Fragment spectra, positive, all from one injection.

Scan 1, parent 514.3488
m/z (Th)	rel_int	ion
89.060	286
96.081	218	C6H10N+
99.044	517	C5H7O2+
99.081	95	C6H11O+
100.112	170	C6H14N+
114.091	378	C6H12NO+
117.055	144	C5H9O3+
128.071	92	C6H10NO2+
129.091	229	C7H13O2+
133.086	187
182.154	227	C11H20NO+
206.118	208	C12H16NO2+
210.149	1000	C12H20NO2+
224.128	248	C12H18NO3+
228.160	192	C12H22NO3+
242.175	164	C13H24NO3+
256.155	276	C13H22NO4+
259.202	207	C13H27N2O3+
337.213	195	C18H29N2O4+
369.239	240	C19H33N2O5+
482.323	190	C25H44N3O6+ (loss of CH4O)
514.349	772	precursor
ID: Tentatively COC(=O)CCCCCNC(=O)CCCCCNC(=O)CCCCCNC(=O)CCCCC(=O)OC or a related isomer (C26H47N3O7, [M+H]+). Class: Fatty Acyls. Elutes at 400 s.
Chance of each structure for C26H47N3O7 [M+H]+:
  COC(=O)CCCCCNC(=O)CCCCCNC(=O)CCCCCNC(=O)CCCCC(=O)OC (27%)
  not listed (73%)

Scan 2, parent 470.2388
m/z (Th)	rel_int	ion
81.070	62	C6H9+
89.060	125	C4H9O2+
99.044	1000	C5H7O2+
99.080	55	C6H11O+
133.086	91	C6H13O3+
198.149	64	C11H20NO2+
210.149	68	C12H20NO2+
315.122	56
329.139	57
343.155	56	C20H23O5+
357.134	73	C20H21O6+
371.186	86	C22H27O5+ (loss of CH9NO4)
375.144	71	C20H23O7+ (loss of C3H13NO2)
389.158	68
389.197	65	C22H29O6+ (loss of CH7NO3)
393.154	80	C20H25O8+ (loss of C3H11NO)
407.170	84	C21H27O8+ (loss of C2H9NO)
417.192	74	C23H29O7+ (loss of 2 H2O + NH3)
421.149	73
435.162	105
435.204	93
453.173	70
ID: Ion C23H36NO9+, likely [M+NH4]+ of C23H32O9; structure open. Elutes at 395 s.

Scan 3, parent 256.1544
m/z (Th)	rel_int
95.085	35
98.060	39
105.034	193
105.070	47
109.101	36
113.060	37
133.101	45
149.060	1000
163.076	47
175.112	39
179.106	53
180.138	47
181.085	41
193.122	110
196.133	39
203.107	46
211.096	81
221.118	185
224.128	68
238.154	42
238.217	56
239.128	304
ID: Ion C13H22NO4+, likely [M+NH4]+ of C13H18O4; structure open. Some main peaks are unassigned, so the spectrum may be mixed. Elutes at 350 s.

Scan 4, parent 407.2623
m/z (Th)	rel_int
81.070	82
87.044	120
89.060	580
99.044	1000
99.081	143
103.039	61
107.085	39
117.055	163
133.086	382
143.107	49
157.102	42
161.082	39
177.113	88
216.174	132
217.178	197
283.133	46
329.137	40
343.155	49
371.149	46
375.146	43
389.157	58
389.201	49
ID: Small ions: 133.086 C6H13O3+, 117.055 C5H9O3+, 103.039 C4H7O3+, 99.081 C6H11O+, 99.044 C5H7O2+, 89.060 C4H9O2+, 87.044 C4H7O2+, 81.070 C6H9+. Often a marker: 133.086 (polyethylene glycol unit), 89.060 (polyethylene glycol unit); isomers are possible. Elutes at 367 s.

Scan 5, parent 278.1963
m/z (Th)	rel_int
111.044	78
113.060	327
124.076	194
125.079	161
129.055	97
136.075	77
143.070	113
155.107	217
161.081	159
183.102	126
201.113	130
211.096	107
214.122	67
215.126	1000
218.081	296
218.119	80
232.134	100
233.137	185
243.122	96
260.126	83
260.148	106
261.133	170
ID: Ion formula C13H28NO5+; adduct and structure open. This scan alone may not settle the call. Elutes at 347 s.

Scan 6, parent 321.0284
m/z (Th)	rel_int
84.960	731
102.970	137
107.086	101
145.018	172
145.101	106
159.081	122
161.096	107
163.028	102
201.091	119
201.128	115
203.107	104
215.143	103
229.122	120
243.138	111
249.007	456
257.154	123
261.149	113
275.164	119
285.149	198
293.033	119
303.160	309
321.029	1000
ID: Precursor loses CO to 293.033. Small ions: 107.086 C8H11+. Elutes at 401 s.

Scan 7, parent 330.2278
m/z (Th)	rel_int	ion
107.086	401	C8H11+
149.096	584	C10H13O+
165.091	742	C10H13O2+
167.107	476	C10H15O2+
183.102	618	C10H15O3+
193.085	509
211.097	721
217.122	472	C14H17O2+
221.118	372
227.128	970	C12H19O4+
235.097	471
235.133	374	C14H19O3+ (loss of C3H13NO2)
249.148	465	C15H21O3+ (loss of C2H11NO2)
263.128	570
267.124	387
267.160	1000	C15H23O4+ (loss of C2H9NO)
281.139	391
285.170	773	C15H25O5+ (loss of C2H7N)
295.118	495
295.154	854
313.128	385
313.165	537
ID: Ion formula probably C17H32NO5+. Elutes at 374 s.
Chance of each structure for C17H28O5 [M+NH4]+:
  Arteether, CCOC1OC2OC3(C)CCC4C(C)CCC(C1C)C24OO3 (19%)
  not listed (81%)

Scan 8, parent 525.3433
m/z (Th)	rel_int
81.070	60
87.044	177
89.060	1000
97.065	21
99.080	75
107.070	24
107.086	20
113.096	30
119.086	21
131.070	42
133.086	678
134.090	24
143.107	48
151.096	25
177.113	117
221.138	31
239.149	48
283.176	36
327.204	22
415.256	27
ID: Candidate ion formulas, none certain: C29H49O8+, score 0.56. Assuming C29H49O8+: assigned ions: 239.149 C10H23O6+, 143.107 C8H15O2+, 131.070 C6H11O3+, 99.080 C6H11O+, 87.044 C4H7O2+, 81.070 C6H9+. Elutes at 384 s.

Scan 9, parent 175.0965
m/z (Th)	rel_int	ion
83.049	203	C5H7O+ (loss of C3H8O3)
97.065	132	C6H9O+ (loss of C2H6O3)
111.044	871	C6H7O2+ (loss of C2H8O2)
115.075	1000	C6H11O2+ (loss of C2H4O2)
129.055	564	C6H9O3+ (loss of C2H6O)
143.070	340	C7H11O3+ (loss of CH4O)
161.081	254	C7H13O4+ (loss of CH2)
ID: [M+H]+ of C8H14O4, probably Dimethyl adipate, COC(=O)CCCCC(=O)OC. Class: Fatty Acyls. Elutes at 363 s.
Chance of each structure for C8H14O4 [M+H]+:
  Dimethyl adipate, COC(=O)CCCCC(=O)OC (75%)
  not listed (25%)

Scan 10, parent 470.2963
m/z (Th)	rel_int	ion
81.070	270	C6H9+
87.044	157	C4H7O2+
89.060	625	C4H9O2+
99.044	1000	C5H7O2+
99.080	330	C6H11O+
117.055	86	C5H9O3+
133.086	565	C6H13O3+
143.107	356	C8H15O2+
215.127	306	C11H19O4+
259.154	75
303.184	130
329.138	86
357.133	113
357.171	97
361.165	74
375.145	82
389.159	106
403.138	83
407.170	91
417.194	99
435.159	190
453.270	218	C21H41O10+ (loss of NH3)
ID: Ion C21H44NO10+, likely [M+NH4]+ of C21H40O10; structure open. Elutes at 386 s.

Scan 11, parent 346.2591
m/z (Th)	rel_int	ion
99.044	73	C5H7O2+
103.039	135	C4H7O3+
133.101	107	C10H13+
151.112	120	C10H15O+
163.076	78	C10H11O2+
169.122	429	C10H17O2+
173.096	65	C12H13O+
205.086	67
219.102	74
233.118	100
233.154	113	C15H21O2+
237.076	75
237.112	71
251.093	74
251.128	107
251.164	1000	C15H23O3+ (loss of C3H13NO2)
269.139	155
279.123	115
283.155	67
297.096	82
297.134	87
311.150	151
ID: Ion C18H36NO5+, likely [M+NH4]+ of C18H32O5; structure open. Elutes at 391 s.

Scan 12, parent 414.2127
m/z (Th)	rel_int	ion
99.044	423	C5H7O2+
259.133	276
273.148	316	C17H21O3+
301.144	474	C18H21O4+
315.160	423	C19H23O4+ (loss of CH9NO4)
319.117	319	C17H19O6+ (loss of C3H13NO2)
319.155	456	C18H23O5+ (loss of C2H9NO3)
333.133	295	C18H21O6+ (loss of C2H11NO2)
333.170	700	C19H25O5+ (loss of CH7NO3)
337.129	336	C17H21O7+ (loss of C3H11NO)
343.154	289	C20H23O5+ (loss of H9NO3)
347.116	278
347.148	302	C19H23O6+ (loss of CH9NO2)
351.145	368	C18H23O7+ (loss of C2H9NO)
351.175	312
361.126	286
361.165	666	C20H25O6+ (loss of 2 H2O + NH3)
365.126	285
379.130	537
379.179	1000
397.140	336
397.186	351	C20H29O8+ (loss of NH3)
ID: Ion C20H32NO8+, likely [M+NH4]+ of C20H28O8; structure open. Elutes at 372 s.

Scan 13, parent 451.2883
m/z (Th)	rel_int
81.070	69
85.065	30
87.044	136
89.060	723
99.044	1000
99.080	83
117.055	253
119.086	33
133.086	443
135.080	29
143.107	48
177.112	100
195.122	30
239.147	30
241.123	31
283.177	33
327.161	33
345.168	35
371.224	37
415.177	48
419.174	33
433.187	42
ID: Small ions: 133.086 C6H13O3+, 117.055 C5H9O3+, 99.080 C6H11O+, 99.044 C5H7O2+, 89.060 C4H9O2+, 87.044 C4H7O2+, 81.070 C6H9+. Often a marker: 133.086 (polyethylene glycol unit), 89.060 (polyethylene glycol unit); isomers are possible. Elutes at 377 s.

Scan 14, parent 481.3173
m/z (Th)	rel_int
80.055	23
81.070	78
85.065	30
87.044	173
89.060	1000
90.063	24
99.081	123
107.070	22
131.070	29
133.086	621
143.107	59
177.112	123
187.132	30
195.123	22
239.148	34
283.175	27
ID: Small ions: 143.107 C8H15O2+, 133.086 C6H13O3+, 99.081 C6H11O+, 89.060 C4H9O2+, 87.044 C4H7O2+, 81.070 C6H9+. Often a marker: 133.086 (polyethylene glycol unit), 89.060 (polyethylene glycol unit); isomers are possible. Candidate ion formulas, none certain: C27H45O7+, score 0.32. Elutes at 371 s.

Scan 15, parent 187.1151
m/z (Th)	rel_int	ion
81.070	249	C6H9+
93.070	31	C7H9+ (loss of C3H10OS)
95.086	132	C7H11+ (loss of C3H8OS)
105.935	24
109.065	36	C7H9O+ (loss of C3H10S)
109.101	24
116.952	41
117.959	30
118.968	39
119.975	65
127.076	39
128.951	31
131.086	25
134.962	19
136.052	19
137.133	713	C10H17+ (loss of H2OS)
141.091	19
155.071	49
158.092	22
159.081	25
163.941	63
187.115	1000	precursor
ID: Ion C10H19OS+, likely [M+H]+ of C10H18OS; structure open. Elutes at 364 s.
Chance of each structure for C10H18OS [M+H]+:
  1,7,7-trimethyl-2-sulfanyloxybicyclo[2.2.1]heptane, CC1(C)C2CCC1(C)C(OS)C2 (10%)
  2-hydroxysulfanyl-1,7,7-trimethylbicyclo[2.2.1]heptane, CC1(C)C2CCC1(C)C(SO)C2 (9%)
  not listed (81%)

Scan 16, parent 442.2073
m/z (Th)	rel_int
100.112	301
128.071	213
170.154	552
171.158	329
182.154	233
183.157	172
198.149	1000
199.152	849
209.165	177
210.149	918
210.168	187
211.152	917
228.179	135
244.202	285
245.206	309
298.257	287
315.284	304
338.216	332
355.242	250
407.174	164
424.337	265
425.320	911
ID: Ion formula C21H32NO9+; adduct and structure open. This scan alone may not settle the call. Elutes at 353 s.

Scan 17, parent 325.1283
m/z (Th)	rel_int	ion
89.060	1000	C4H9O2+
93.070	47	C7H9+
119.086	66	C9H11+
123.080	59	C8H11O+
133.086	251	C6H13O3+
149.023	56	C8H5O3+
159.117	51	C12H15+
177.091	54	C11H13O2+
177.112	134	C8H17O4+
187.111	68	C13H15O+
191.107	57	C12H15O2+
193.050	157	C10H9O4+
205.122	55	C13H17O2+
229.122	57	C15H17O2+ (loss of CH4O5)
233.117	48	C14H17O3+ (loss of C2H4O4)
247.133	82	C15H19O3+ (loss of CH2O4)
261.149	66
275.128	65
279.160	54
307.153	91
308.154	48
325.129	111	precursor
ID: Ion C16H21O7+, likely [M+H]+ of C16H20O7; structure open. This scan alone may not settle the call. Elutes at 397 s.

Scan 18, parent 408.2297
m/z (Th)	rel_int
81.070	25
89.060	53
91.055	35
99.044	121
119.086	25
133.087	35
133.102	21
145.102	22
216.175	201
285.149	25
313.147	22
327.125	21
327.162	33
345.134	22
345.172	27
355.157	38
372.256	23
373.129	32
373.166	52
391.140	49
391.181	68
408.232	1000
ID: Small ions: 145.102 C11H13+, 133.102 C10H13+, 119.086 C9H11+, 99.044 C5H7O2+, 91.055 C7H7+, 89.060 C4H9O2+, 81.070 C6H9+. Often a marker: 91.055 (benzyl or tropylium), 89.060 (polyethylene glycol unit); isomers are possible. Elutes at 368 s.

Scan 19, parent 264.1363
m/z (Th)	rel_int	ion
93.070	316	C7H9+
95.049	872	C6H7O+
95.085	52	C7H11+
99.044	199	C5H7O2+
105.070	48	C8H9+
107.086	195	C8H11+
109.065	124	C7H9O+
133.101	435	C10H13+
135.081	449	C9H11O+
143.063	58	C8H12Cl+
151.112	143	C10H15O+
153.047	194	C9H10Cl+
153.091	829	C9H13O2+
169.123	132	C10H17O2+ (loss of C2H6ClNO)
171.057	48	C9H12ClO+ (loss of C3H11NO2)
175.112	201
189.068	64	C9H14ClO2+ (loss of C3H9NO)
193.123	315
211.089	59	C12H16ClO+ (loss of 2 H2O + NH3)
211.133	229
229.100	253	C12H18ClO2+ (loss of H2O + NH3)
247.110	1000	C12H20ClO3+ (loss of NH3)
ID: Ion formula probably C12H23ClNO3+. Elutes at 394 s.

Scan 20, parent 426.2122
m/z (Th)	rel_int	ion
257.154	126	C17H21O2+
267.138	130	C18H19O2+
271.133	144
285.149	142	C18H21O3+
299.127	141	C18H19O4+
299.164	150	C19H23O3+
313.144	217	C19H21O4+
327.159	199	C20H23O4+ (loss of CH9NO4)
331.117	121	C18H19O6+ (loss of C3H13NO2)
331.154	280	C19H23O5+ (loss of C2H9NO3)
345.170	232	C20H25O5+ (loss of CH7NO3)
349.128	206	C18H21O7+ (loss of C3H11NO)
359.149	165	C20H23O6+ (loss of CH9NO2)
363.180	262	C20H27O6+ (loss of CH5NO2)
373.164	298	C21H25O6+ (loss of 2 H2O + NH3)
373.202	131
377.162	200
391.137	132
391.178	584
408.231	1000
409.146	145
409.192	265
ID: Ion C21H32NO8+, likely [M+NH4]+ of C21H28O8; structure open. Elutes at 395 s.

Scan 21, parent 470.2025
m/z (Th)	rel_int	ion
81.070	97	C6H9+
89.060	150	C4H9O2+
99.044	1000	C5H7O2+
99.080	186	C6H11O+
143.071	71	C7H11O3+
187.133	87	C10H19O3+
311.164	63	C20H23O3+
329.138	91	C19H21O5+
343.155	66	C20H23O5+
357.171	70	C21H25O5+
375.144	111	C20H23O7+ (loss of C2H9NO3)
375.182	68
389.158	104
393.154	63	C20H25O8+ (loss of C2H7NO2)
403.138	71	C21H23O8+ (loss of CH9NO2)
407.171	71	C21H27O8+ (loss of CH5NO2)
417.154	95	C22H25O8+ (loss of 2 H2O + NH3)
417.193	89
421.149	86	C21H25O9+ (loss of CH7NO)
435.158	142
453.175	65	C22H29O10+ (loss of NH3)
453.269	73
ID: Ion C22H32NO10+, likely [M+NH4]+ of C22H28O10; structure open. Elutes at 382 s.

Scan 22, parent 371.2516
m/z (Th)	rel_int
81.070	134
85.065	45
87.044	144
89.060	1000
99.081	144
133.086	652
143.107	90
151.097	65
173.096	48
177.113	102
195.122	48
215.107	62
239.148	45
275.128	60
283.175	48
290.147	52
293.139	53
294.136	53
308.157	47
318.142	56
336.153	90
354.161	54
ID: Small ions: 151.097 C6H15O4+, 143.107 C8H15O2+, 133.086 C6H13O3+, 99.081 C6H11O+, 89.060 C4H9O2+, 87.044 C4H7O2+, 81.070 C6H9+. Often a marker: 133.086 (polyethylene glycol unit), 89.060 (polyethylene glycol unit); isomers are possible. Elutes at 351 s.

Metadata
Source given for the study: environmental samples
Instrument: Q Exactive
This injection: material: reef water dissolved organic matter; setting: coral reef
Dataset: Moorea2021 Diel PearlJam Recharge
Repository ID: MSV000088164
